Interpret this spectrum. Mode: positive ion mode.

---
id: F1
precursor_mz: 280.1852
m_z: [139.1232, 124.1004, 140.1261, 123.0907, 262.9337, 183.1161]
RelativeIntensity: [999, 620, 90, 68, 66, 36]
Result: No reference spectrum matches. Formula candidates: C15H26N3S+ 0.10. Retention 83 s.

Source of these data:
Species named by the depositors: Colostethus panamansis
Acquired on: maXis
Extract: ethyl acetate
Setting: ventral skin
Medium: R2A broth
Project: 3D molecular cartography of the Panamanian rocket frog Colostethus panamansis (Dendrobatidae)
